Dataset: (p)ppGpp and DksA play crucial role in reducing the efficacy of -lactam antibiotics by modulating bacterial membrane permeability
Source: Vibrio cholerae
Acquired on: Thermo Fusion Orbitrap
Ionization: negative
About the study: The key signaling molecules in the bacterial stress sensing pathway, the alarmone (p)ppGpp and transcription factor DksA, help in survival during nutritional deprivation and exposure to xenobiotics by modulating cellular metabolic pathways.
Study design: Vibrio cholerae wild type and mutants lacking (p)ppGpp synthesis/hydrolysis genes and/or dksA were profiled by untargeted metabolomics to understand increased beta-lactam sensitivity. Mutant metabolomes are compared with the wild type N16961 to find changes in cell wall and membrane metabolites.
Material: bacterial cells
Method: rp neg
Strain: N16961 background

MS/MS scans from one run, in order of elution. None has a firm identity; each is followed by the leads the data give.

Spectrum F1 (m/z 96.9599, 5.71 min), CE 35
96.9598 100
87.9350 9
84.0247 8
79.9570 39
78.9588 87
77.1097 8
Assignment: Likely inorganic or metal-containing ion. Estimated probability 0.65. The spectrum may be mixed.

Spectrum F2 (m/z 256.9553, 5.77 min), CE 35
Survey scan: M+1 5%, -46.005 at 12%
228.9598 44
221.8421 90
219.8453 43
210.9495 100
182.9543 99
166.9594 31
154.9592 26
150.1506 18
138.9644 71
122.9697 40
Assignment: Likely inorganic or metal-containing ion. Estimated probability 0.80.

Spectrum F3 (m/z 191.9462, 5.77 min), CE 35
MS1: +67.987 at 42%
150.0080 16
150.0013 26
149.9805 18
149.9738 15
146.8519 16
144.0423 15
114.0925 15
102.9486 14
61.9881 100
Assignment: Likely inorganic or metal-containing ion. This scan alone may not settle the call. Estimated probability 0.78.

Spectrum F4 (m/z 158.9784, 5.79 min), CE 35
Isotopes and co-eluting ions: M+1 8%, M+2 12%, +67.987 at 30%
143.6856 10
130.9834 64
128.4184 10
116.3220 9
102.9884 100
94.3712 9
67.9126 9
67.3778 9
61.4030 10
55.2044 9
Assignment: Probably not a sample metabolite as such: magnesium adduct ion, MgC3H3O6-. This scan alone may not settle the call. Estimated probability 0.84.

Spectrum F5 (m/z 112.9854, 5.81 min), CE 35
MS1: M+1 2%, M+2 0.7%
84.9902 4
68.9955 100 CF3- loss of CO2
Assignment: Likely Trifluoroacetic acid, O=C(O)C(F)(F)F (C2HF3O2, [M-H]-). Estimated probability 0.81.
Structure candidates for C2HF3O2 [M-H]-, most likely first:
- 0.81 Trifluoroacetic acid, O=C(O)C(F)(F)F
- 0.19 something else

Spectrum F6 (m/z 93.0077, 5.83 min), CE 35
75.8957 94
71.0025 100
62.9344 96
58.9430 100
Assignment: Likely inorganic or metal-containing ion. Estimated probability 0.65.

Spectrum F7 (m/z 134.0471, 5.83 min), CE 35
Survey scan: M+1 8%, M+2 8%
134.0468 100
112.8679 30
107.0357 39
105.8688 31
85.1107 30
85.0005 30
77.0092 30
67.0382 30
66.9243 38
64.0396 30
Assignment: Best ion formula, uncertain: C5H4N5-. This scan alone may not settle the call. Much of the strong signal is not assigned to this ion.

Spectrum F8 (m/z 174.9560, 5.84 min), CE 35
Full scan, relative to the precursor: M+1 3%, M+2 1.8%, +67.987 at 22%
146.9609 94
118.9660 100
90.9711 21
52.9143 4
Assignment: Probably not a sample metabolite as such: calcium adduct ion, CaC3H3O6-. Estimated probability 0.89.
